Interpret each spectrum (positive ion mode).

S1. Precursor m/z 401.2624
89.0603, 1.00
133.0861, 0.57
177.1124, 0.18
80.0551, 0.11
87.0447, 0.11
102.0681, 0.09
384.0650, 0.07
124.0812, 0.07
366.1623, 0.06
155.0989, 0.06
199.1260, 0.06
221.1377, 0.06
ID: Fragments with one fitting formula: 89.0603 C4H9O2+, 87.0447 C4H7O2+. Often a marker: 89.0603 (polyethylene glycol unit); isomers are possible. tR 5.1 min.

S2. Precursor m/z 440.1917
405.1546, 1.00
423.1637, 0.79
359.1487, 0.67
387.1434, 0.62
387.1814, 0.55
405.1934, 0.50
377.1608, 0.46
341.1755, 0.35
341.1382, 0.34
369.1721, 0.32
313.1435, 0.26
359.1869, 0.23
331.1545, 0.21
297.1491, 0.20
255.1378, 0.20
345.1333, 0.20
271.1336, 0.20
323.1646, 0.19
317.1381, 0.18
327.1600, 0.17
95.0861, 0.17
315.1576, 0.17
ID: Likely formula C21H26O9 ([M+NH4]+, ion C21H30NO9+). tR 5.1 min.

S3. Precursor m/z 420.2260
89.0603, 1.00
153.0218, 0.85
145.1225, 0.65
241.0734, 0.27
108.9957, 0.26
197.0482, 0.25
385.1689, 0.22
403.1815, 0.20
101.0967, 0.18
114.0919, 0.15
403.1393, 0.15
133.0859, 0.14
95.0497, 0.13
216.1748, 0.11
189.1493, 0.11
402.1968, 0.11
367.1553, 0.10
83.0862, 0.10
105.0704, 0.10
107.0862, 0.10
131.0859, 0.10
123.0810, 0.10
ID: Fragments with one fitting formula: 145.1225 C8H17O2+, 131.0859 C10H11+, 123.0810 C8H11O+, 114.0919 C6H12NO+, 107.0862 C8H11+, 105.0704 C8H9+, 101.0967 C6H13O+, 95.0497 C6H7O+, 89.0603 C4H9O2+, 83.0862 C6H11+. Often a marker: 89.0603 (polyethylene glycol unit); isomers are possible. tR 5.1 min.

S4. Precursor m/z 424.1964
389.1589, 1.00
407.1723, 0.84 [C21H27O8+ loss of NH3]
371.1490, 0.55 [C21H23O6+ loss of 2 H2O + NH3]
343.1541, 0.54 [C20H23O5+ loss of CH7NO3]
325.1441, 0.34 [C20H21O4+ loss of CH9NO4]
361.1649, 0.30 [C20H25O6+ loss of CH5NO2]
371.1872, 0.24
297.1488, 0.22 [C19H21O3+ loss of C2H9NO5]
283.1329, 0.20 [C18H19O3+ loss of C3H11NO5]
389.1975, 0.20
407.1304, 0.18
301.1437, 0.17 [C18H21O4+ loss of C3H9NO4]
406.1830, 0.17
353.1387, 0.16 [C21H21O5+ loss of H9NO3]
361.1271, 0.16
329.1386, 0.15 [C19H21O5+ loss of C2H9NO3]
89.0604, 0.15 [C4H9O2+]
255.1394, 0.15 [C17H19O2+ loss of C4H11NO6]
325.1804, 0.15
279.1380, 0.14 [C19H19O2+ loss of C2H11NO6]
269.1531, 0.14
389.1210, 0.13
ID: Likely formula C21H26O8 ([M+NH4]+, ion C21H30NO8+). Confidence 0.92. tR 5.2 min.

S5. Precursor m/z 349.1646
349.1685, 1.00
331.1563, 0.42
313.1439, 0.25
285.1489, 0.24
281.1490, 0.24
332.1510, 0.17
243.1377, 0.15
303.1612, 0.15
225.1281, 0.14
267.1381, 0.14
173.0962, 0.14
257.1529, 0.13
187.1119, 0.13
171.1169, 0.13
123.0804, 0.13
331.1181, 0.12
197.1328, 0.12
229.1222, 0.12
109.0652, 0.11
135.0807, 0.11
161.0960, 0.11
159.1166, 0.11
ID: Precursor loses 2 H2O to 313.1439, CH2O2 to 303.1612, CH2O2 + H2O to 285.1489, C6H10O5 to 187.1119. Fragments with one fitting formula: 171.1169 C13H15+, 135.0807 C9H11O+, 123.0804 C8H11O+, 109.0652 C7H9O+. tR 5.2 min.

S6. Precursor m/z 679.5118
679.5120, 1.00 [precursor]
114.0917, 0.75 [C6H12NO+]
209.1649, 0.46 [C12H21N2O+]
661.5015, 0.32 [C36H65N6O5+ loss of H2O]
322.2490, 0.32
228.1595, 0.24 [C12H22NO3+]
96.0812, 0.18 [C6H10N+]
548.4174, 0.15 [C30H54N5O4+ loss of C6H13NO2]
226.1914, 0.15 [C12H24N3O+]
435.3336, 0.13 [C24H43N4O3+]
341.2437, 0.09 [C18H33N2O4+]
113.1077, 0.09 [C6H13N2+]
339.2752, 0.08
227.1756, 0.07 [C12H23N2O2+]
452.3599, 0.05 [C24H46N5O3+]
566.4285, 0.05 [C30H56N5O5+ loss of C6H11NO]
321.2656, 0.04
340.2589, 0.03
ID: Best ion formula, uncertain: C36H67N6O6+. This scan alone may not settle the call. Confidence 0.88. tR 5.2 min.

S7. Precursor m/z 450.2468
107.0263, 1.00 [C4H8ClO+]
89.0603, 0.99 [C4H9O2+]
151.0522, 0.80 [C6H12ClO2+]
133.0862, 0.73
195.0788, 0.41 [C8H16ClO3+]
415.1806, 0.23
433.2205, 0.17 [C18H38ClO9+ loss of NH3]
177.1127, 0.16 [C8H17O4+]
397.1668, 0.13
369.1715, 0.11
415.1356, 0.10
433.1494, 0.09
239.1055, 0.09 [C10H20ClO4+]
95.0498, 0.08 [C6H7O+]
351.1584, 0.07 [C16H28ClO6+ loss of C2H13NO3]
83.0498, 0.06 [C5H7O+]
149.0965, 0.06 [C10H13O+]
323.1636, 0.06 [C15H28ClO5+ loss of C3H13NO4]
341.1744, 0.06 [C15H30ClO6+ loss of C3H11NO3]
93.0703, 0.06 [C7H9+]
327.1599, 0.06
369.1332, 0.06
ID: Likely OCCOCCOCCOCCOCCOCCOCCOCCOCCCl (C18H37ClO9, [M+NH4]+). Class: Organooxygen compounds. Confidence 0.74. tR 5.3 min.
Structure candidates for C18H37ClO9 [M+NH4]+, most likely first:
OCCOCCOCCOCCOCCOCCOCCOCCOCCCl 0.74
not listed 0.26

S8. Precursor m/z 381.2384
105.0703, 1.00 [C8H9+]
119.0858, 0.60 [C9H11+]
381.2405, 0.58 [precursor]
246.1854, 0.46 [C16H24NO+ loss of C4H9NO4]
229.1587, 0.41 [C16H21O+ loss of C4H12N2O4]
109.1016, 0.24 [C8H13+]
95.0861, 0.19 [C7H11+]
145.1014, 0.18
201.1638, 0.18 [C15H21+ loss of C5H12N2O5]
211.1483, 0.16
169.1013, 0.14 [C13H13+]
118.0502, 0.13 [C4H8NO3+]
364.1844, 0.11
363.1835, 0.11
364.1379, 0.09
345.1716, 0.09
363.1391, 0.09
183.1171, 0.08 [C14H15+ loss of C6H18N2O5]
131.0858, 0.08 [C10H11+]
346.1710, 0.08
187.1486, 0.08 [C14H19+ loss of C6H14N2O5]
317.1399, 0.07
ID: Best ion formula, uncertain: C20H33N2O5+. This ion alone may not settle the call. Confidence 0.64. tR 5.4 min.

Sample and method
Source given for the study: environmental samples
Mass spectrometer: Q Exactive
This injection: extract: solid-phase extraction, PPL cartridge; setting: California Current Ecosystem, open ocean; material: seawater dissolved organic matter
Project: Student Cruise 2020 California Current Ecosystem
Keywords: DOM, Ocean, CCE
Accession: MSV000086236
